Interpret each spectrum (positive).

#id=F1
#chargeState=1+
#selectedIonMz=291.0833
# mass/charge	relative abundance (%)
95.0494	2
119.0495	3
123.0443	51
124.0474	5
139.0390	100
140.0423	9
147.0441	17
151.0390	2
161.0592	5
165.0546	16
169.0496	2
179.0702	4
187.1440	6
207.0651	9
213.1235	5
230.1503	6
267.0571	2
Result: By mass alone: 139.0390 C7H7O3+, 123.0443 C7H7O2+. Elutes at 91 s.

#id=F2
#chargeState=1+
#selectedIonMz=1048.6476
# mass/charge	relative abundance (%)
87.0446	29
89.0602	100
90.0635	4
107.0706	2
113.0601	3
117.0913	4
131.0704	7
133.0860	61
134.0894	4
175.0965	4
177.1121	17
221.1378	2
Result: Tentatively OCCOCCOCCOCCOCCOCCOCCOCCOCCOCCOCCOCCOCCOCCOCCOCCOCCOCCOCCOCCOCCOCCOCCO (C46H94O24, [M+NH4]+). Estimated probability 0.67. Elutes at 180 s.
Peak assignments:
  87.0446 = C4H7O2+
  89.0602 = C4H9O2+
  131.0704 = C6H11O3+
  175.0965 = C8H15O4+
Candidates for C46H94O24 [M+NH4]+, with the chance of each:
  OCCOCCOCCOCCOCCOCCOCCOCCOCCOCCOCCOCCOCCOCCOCCOCCOCCOCCOCCOCCOCCOCCOCCO: 67%
  something else: 33%

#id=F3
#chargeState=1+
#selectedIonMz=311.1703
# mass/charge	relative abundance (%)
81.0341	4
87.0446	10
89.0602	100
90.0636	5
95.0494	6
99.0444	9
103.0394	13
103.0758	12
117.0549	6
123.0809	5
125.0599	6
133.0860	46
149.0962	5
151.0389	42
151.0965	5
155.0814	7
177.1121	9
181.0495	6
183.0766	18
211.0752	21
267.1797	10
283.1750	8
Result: Tentatively O=COCCOCCOCCOCCOCCOCCO (C13H26O8, [M+H]+). This scan alone may not settle the call. Estimated probability 0.64. Elutes at 121 s.
Peak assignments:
  81.0341 = C5H5O+
  87.0446 = C4H7O2+
  89.0602 = C4H9O2+
  95.0494 = C6H7O+
  99.0444 = C5H7O2+
  103.0394 = C4H7O3+
  103.0758 = C5H11O2+
  117.0549 = C5H9O3+
  123.0809 = C8H11O+
  125.0599 = C7H9O2+
  149.0962 = C10H13O+
  151.0389 = C8H7O3+
  151.0965 = C6H15O4+
  267.1797 = C12H27O6+ (CO2 lost)
  283.1750 = C12H27O7+ (CO lost)
Candidates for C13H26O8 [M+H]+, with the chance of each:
  O=COCCOCCOCCOCCOCCOCCO: 64%
  something else: 36%

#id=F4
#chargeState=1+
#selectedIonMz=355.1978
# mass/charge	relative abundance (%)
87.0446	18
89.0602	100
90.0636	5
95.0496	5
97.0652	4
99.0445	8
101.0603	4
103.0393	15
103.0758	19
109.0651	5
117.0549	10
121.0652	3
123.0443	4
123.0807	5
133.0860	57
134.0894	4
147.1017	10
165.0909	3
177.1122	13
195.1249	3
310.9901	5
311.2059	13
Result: Best ion formula, uncertain: C15H31O9+. This scan alone may not settle the call. Estimated probability 0.56. Elutes at 133 s.
Peak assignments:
  87.0446 = C4H7O2+
  89.0602 = C4H9O2+
  95.0496 = C6H7O+
  99.0445 = C5H7O2+
  103.0393 = C4H7O3+
  103.0758 = C5H11O2+
  109.0651 = C7H9O+
  117.0549 = C5H9O3+
  123.0807 = C8H11O+
  147.1017 = C7H15O3+
  311.2059 = C14H31O7+ (CO2 lost)

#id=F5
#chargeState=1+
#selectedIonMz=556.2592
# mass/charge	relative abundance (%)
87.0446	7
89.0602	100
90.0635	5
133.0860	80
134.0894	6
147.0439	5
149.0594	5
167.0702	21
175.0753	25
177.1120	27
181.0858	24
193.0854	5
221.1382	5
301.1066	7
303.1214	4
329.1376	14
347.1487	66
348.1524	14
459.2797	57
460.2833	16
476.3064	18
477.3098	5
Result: By mass alone: 89.0602 C4H9O2+, 87.0446 C4H7O2+. Often a marker: 89.0602 (polyethylene glycol unit); isomers are possible. Elutes at 126 s.

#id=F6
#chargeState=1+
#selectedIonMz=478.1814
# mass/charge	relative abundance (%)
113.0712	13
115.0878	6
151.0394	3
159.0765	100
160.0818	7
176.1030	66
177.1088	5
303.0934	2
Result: By mass alone: 159.0765 C6H11N2O3+, 113.0712 C5H9N2O+. Elutes at 90 s.

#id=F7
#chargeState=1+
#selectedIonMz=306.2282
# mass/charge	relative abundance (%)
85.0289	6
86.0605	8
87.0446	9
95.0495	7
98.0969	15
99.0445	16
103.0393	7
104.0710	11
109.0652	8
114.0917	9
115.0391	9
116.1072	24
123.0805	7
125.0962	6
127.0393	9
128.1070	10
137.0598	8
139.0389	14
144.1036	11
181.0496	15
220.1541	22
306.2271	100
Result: Best ion formula, uncertain: C15H32NO5+. This scan alone may not settle the call. Estimated probability 0.67. Elutes at 131 s.
Peak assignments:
  85.0289 = C4H5O2+
  87.0446 = C4H7O2+
  95.0495 = C6H7O+
  99.0445 = C5H7O2+
  103.0393 = C4H7O3+
  109.0652 = C7H9O+
  115.0391 = C5H7O3+
  123.0805 = C8H11O+
  125.0962 = C8H13O+
  127.0393 = C6H7O3+
  137.0598 = C8H9O2+
  139.0389 = C7H7O3+
  220.1541 = C10H22NO4+ (C5H10O lost)
  306.2271 = precursor

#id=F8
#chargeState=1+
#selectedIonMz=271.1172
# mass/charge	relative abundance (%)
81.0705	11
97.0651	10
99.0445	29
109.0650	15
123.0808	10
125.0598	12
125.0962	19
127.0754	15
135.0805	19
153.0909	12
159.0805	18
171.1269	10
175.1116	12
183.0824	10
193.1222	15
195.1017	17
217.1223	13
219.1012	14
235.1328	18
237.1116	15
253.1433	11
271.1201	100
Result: Tentative formulas, best first: C13H19O6+ (81% of fragment height). Top candidate: [M+H]+ of C13H18O6. Assuming C13H19O6+: main product ions: 195.1017 C11H15O3+, 193.1222 C12H17O2+, 175.1116 C12H15O+, 159.0805 C11H11O+, 153.0909 C9H13O2+, 127.0754 C7H11O2+, 125.0962 C8H13O+, 125.0598 C7H9O2+, 123.0808 C8H11O+, 109.0650 C7H9O+, 99.0445 C5H7O2+, 97.0651 C6H9O+, 81.0705 C6H9+. Neutral losses: C6H10O4 to 125.0598, C6H10O5 to 109.0650. Elutes at 138 s.

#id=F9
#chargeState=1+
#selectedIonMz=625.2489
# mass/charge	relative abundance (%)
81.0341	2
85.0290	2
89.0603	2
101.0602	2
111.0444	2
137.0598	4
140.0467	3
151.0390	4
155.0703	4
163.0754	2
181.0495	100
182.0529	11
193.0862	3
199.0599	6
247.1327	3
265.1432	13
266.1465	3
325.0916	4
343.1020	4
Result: Tentatively COc1cc(C(=O)OCC2OC(OC3CC4(C)COC(C)(C3)C4(O)C=CC(C)=CC(=O)O)C(O)C(O)C2O)cc(OC)c1O or a related isomer (C30H40O14, [M+H]+). Estimated probability 0.63. Elutes at 180 s.
Peak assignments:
  155.0703 = C8H11O3+
  181.0495 = C9H9O4+
  199.0599 = C9H11O5+
  265.1432 = C15H21O4+
  343.1020 = C15H19O9+
Candidates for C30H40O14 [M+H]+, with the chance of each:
  COc1cc(C(=O)OCC2OC(OC3CC4(C)COC(C)(C3)C4(O)C=CC(C)=CC(=O)O)C(O)C(O)C2O)cc(OC)c1O: 63%
  something else: 37%

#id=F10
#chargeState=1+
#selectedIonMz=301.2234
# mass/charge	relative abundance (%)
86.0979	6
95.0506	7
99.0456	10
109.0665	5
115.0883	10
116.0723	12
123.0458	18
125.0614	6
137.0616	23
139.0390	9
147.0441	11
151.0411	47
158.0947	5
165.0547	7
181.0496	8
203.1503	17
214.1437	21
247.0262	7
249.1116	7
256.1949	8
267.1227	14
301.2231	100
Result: Not annotated. Elutes at 138 s.

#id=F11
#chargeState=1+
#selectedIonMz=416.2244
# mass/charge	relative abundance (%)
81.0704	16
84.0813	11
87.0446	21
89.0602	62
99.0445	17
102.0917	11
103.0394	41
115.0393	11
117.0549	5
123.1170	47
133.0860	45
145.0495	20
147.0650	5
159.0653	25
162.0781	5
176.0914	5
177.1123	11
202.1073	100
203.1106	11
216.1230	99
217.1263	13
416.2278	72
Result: By mass alone: 123.1170 C9H15+, 117.0549 C5H9O3+, 115.0393 C5H7O3+, 103.0394 C4H7O3+, 102.0917 C5H12NO+, 99.0445 C5H7O2+, 89.0602 C4H9O2+, 87.0446 C4H7O2+, 84.0813 C5H10N+, 81.0704 C6H9+. Often a marker: 89.0602 (polyethylene glycol unit); isomers are possible. Elutes at 135 s.

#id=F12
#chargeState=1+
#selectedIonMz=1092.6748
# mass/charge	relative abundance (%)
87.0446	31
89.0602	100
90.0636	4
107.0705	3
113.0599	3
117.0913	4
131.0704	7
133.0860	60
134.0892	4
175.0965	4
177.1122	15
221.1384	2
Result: [M+NH4]+ of C48H98O25, probably OCCOCCOCCOCCOCCOCCOCCOCCOCCOCCOCCOCCOCCOCCOCCOCCOCCOCCOCCOCCOCCOCCOCCOCCO. Estimated probability 0.71. Elutes at 181 s.
Peak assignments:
  87.0446 = C4H7O2+
  89.0602 = C4H9O2+
  131.0704 = C6H11O3+
  175.0965 = C8H15O4+
Candidates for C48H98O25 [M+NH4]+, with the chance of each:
  OCCOCCOCCOCCOCCOCCOCCOCCOCCOCCOCCOCCOCCOCCOCCOCCOCCOCCOCCOCCOCCOCCOCCOCCO: 71%
  something else: 29%

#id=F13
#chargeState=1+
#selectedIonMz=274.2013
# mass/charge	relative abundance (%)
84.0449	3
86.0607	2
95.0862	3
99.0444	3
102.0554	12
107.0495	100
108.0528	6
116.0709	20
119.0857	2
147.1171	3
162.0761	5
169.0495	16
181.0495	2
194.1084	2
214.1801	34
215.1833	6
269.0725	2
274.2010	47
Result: Likely formula C14H27NO4 ([M+H]+, ion C14H28NO4+). Estimated probability 0.82. Elutes at 174 s.
Peak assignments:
  102.0554 = C4H8NO2+
  107.0495 = C7H7O+
  116.0709 = C5H10NO2+
  162.0761 = C6H12NO4+
  214.1801 = C12H24NO2+ (C2H4O2 lost)
  274.2010 = precursor
Candidates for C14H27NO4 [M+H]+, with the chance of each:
  3-[2-carboxyethyl(2-ethylhexyl)amino]propanoic acid, CCCCC(CC)CN(CCC(=O)O)CCC(=O)O: 20%
  3-[2-carboxyethyl(octyl)amino]propanoic acid, CCCCCCCCN(CCC(=O)O)CCC(=O)O: 6%
  something else: 74%

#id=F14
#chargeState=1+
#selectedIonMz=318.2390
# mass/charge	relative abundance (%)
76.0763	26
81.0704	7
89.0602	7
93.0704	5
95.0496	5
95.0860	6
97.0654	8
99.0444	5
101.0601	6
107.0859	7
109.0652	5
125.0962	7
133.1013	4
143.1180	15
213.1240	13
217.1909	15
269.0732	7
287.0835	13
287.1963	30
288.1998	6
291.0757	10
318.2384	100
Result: Tentative formulas, best first: C15H32N3O4+ (75% of fragment height). Neutral losses: CH5N to 287.1963. By mass alone: 143.1180 C7H15N2O+, 125.0962 C8H13O+, 109.0652 C7H9O+, 107.0859 C8H11+, 101.0601 C5H9O2+, 99.0444 C5H7O2+, 97.0654 C6H9O+, 95.0860 C7H11+, 95.0496 C6H7O+, 93.0704 C7H9+, 89.0602 C4H9O2+, 81.0704 C6H9+, 76.0763 C3H10NO+. Often a marker: 89.0602 (polyethylene glycol unit); isomers are possible. Elutes at 185 s.

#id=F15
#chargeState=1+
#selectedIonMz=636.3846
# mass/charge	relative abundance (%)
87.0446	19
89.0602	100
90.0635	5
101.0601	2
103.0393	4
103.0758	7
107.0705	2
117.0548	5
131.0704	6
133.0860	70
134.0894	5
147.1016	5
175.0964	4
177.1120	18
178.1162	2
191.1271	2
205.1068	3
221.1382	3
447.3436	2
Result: Tentative formulas, best first: C33H54N3O9+ (87% of fragment height). By mass alone: 147.1016 C7H15O3+, 131.0704 C6H11O3+, 103.0758 C5H11O2+, 89.0602 C4H9O2+, 87.0446 C4H7O2+. Often a marker: 89.0602 (polyethylene glycol unit); isomers are possible. Elutes at 168 s.

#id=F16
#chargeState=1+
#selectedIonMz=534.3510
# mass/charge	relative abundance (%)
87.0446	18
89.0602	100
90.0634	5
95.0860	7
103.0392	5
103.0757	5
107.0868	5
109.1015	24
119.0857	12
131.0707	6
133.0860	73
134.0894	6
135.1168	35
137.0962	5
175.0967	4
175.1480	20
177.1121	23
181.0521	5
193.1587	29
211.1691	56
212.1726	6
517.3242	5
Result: Likely formula C23H48O12 ([M+NH4]+, ion C23H52NO12+). Estimated probability 0.81. Elutes at 153 s.
Peak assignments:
  87.0446 = C4H7O2+
  89.0602 = C4H9O2+
  95.0860 = C7H11+
  103.0392 = C4H7O3+
  103.0757 = C5H11O2+
  109.1015 = C8H13+
  119.0857 = C9H11+
  131.0707 = C6H11O3+
  135.1168 = C10H15+
  137.0962 = C9H13O+
  175.0967 = C8H15O4+
  175.1480 = C13H19+
  193.1587 = C13H21O+
  211.1691 = C13H23O2+
  517.3242 = C23H49O12+ (NH3 lost)
Candidates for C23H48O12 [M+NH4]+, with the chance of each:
  COCCOCCOCCOCCOCCOCCOCCOCCOCCOCCOCCO: 13%
  CC(O)COCCOCCOCCOCCOCCOCCOCCOCCOCCOCCO: 4%
  something else: 83%

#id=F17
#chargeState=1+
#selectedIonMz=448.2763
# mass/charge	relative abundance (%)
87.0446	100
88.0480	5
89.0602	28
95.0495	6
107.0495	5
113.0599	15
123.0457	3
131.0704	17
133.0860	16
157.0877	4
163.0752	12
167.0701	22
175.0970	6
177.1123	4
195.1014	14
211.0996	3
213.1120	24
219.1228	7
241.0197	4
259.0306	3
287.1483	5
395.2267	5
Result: Best ion formula, uncertain: C18H42NO11+. Estimated probability 0.62. Elutes at 124 s.
Peak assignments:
  87.0446 = C4H7O2+
  89.0602 = C4H9O2+
  95.0495 = C6H7O+
  107.0495 = C7H7O+
  113.0599 = C6H9O2+
  131.0704 = C6H11O3+
  163.0752 = C10H11O2+
  167.0701 = C9H11O3+
  175.0970 = C8H15O4+
  195.1014 = C11H15O3+
  213.1120 = C11H17O4+
  219.1228 = C10H19O5+
  395.2267 = C18H35O9+ (2 H2O + NH3 lost)

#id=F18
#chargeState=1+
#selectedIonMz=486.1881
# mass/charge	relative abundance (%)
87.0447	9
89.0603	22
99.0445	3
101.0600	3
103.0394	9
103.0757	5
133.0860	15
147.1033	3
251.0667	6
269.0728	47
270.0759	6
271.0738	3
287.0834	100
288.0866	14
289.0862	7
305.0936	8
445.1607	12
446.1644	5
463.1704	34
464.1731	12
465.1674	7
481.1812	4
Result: By mass alone: 103.0757 C5H11O2+, 103.0394 C4H7O3+, 89.0603 C4H9O2+, 87.0447 C4H7O2+. Often a marker: 89.0603 (polyethylene glycol unit); isomers are possible. Elutes at 181 s.

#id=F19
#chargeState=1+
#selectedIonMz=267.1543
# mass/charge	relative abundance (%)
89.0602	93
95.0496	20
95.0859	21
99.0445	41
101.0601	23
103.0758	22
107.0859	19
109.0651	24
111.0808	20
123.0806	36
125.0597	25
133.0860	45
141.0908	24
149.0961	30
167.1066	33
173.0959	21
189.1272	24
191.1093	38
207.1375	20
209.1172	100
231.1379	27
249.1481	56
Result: By mass alone: 149.0961 C10H13O+, 123.0806 C8H11O+, 111.0808 C7H11O+, 109.0651 C7H9O+, 107.0859 C8H11+, 103.0758 C5H11O2+, 101.0601 C5H9O2+, 95.0859 C7H11+, 95.0496 C6H7O+, 89.0602 C4H9O2+. Often a marker: 89.0602 (polyethylene glycol unit); isomers are possible. Elutes at 120 s.

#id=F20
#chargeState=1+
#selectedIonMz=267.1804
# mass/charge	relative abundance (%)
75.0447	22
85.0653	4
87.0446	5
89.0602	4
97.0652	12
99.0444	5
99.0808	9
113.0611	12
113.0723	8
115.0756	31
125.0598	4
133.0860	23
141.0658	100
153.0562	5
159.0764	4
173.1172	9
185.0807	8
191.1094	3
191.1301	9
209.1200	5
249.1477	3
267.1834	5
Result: Best ion formula, uncertain: C12H27O6+. Elutes at 114 s.

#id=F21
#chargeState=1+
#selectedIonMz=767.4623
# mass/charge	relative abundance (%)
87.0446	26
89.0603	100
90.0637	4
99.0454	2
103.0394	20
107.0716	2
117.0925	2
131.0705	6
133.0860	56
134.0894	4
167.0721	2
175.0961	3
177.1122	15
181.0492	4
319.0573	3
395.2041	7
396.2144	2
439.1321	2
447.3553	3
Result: [M+H]+ of C34H70O18, probably HO-PEG17-OH, OCCOCCOCCOCCOCCOCCOCCOCCOCCOCCOCCOCCOCCOCCOCCOCCOCCO. Estimated probability 0.79. Elutes at 166 s.
Peak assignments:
  87.0446 = C4H7O2+
  89.0603 = C4H9O2+
  103.0394 = C4H7O3+
  131.0705 = C6H11O3+
Candidates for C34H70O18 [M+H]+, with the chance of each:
  HO-PEG17-OH, OCCOCCOCCOCCOCCOCCOCCOCCOCCOCCOCCOCCOCCOCCOCCOCCOCCO: 79%
  something else: 21%

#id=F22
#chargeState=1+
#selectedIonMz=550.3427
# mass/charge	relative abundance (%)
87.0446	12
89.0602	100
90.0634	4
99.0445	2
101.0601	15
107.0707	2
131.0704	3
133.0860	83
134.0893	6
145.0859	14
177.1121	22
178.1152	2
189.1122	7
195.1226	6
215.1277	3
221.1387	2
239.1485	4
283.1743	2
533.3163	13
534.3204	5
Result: Tentatively OCCOCCOCCOCC(COCCOCCO)(COCCOCCO)COCCOCCO or a related isomer (C23H48O13, [M+NH4]+). Estimated probability 0.51. Elutes at 135 s.
Peak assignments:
  87.0446 = C4H7O2+
  89.0602 = C4H9O2+
  101.0601 = C5H9O2+
  145.0859 = C7H13O3+
  189.1122 = C9H17O4+
  195.1226 = C8H19O5+
  239.1485 = C10H23O6+
  533.3163 = C23H49O13+ (NH3 lost)

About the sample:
Source given for the study: environmental samples
Acquired on: Q Exactive
Study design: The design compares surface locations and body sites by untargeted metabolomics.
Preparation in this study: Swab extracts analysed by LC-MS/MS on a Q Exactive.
Material: car surface swab
Area: back
Project: MS Human habitat Group 3
Accession: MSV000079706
